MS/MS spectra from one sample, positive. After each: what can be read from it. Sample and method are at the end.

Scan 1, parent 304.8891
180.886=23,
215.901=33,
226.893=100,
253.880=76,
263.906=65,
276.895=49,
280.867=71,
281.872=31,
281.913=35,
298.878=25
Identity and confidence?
Likely inorganic or metal-containing ion. Retention 633 s.

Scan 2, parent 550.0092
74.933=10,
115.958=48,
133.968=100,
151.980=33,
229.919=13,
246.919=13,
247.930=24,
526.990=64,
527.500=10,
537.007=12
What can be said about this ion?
Likely inorganic or metal-containing ion. Retention 678 s.

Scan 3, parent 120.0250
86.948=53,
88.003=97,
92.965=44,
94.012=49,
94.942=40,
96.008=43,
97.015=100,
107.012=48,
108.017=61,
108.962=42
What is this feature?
No annotation. Retention 758 s.

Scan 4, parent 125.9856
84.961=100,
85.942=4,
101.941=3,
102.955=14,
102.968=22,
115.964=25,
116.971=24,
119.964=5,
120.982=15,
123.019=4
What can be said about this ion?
Likely inorganic or metal-containing ion. Retention 764 s.

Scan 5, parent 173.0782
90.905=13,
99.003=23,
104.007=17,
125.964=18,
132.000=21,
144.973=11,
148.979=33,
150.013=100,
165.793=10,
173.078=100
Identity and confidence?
Ion formula probably C6H14NaO4+. The call may need more than this one scan. Some main peaks are unassigned, so the spectrum may be mixed. Retention 772 s.

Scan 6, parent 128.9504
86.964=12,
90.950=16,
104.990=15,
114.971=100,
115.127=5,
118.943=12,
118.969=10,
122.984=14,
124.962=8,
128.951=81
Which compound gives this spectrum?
Probably not a sample metabolite as such: iron adduct ion, FeC2H3NO2+. Retention 780 s.

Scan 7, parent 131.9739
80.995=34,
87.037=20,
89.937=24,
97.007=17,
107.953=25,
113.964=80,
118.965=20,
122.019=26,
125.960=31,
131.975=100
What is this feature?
Likely inorganic or metal-containing ion. A better scan would help confirm this. Retention 781 s.

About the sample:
Acquired on: maXis
Run type: blank
Method: RP C18 LC-MS/MS positive, maXis qTOF
Data set: AMG 500 antibiotics 09222016
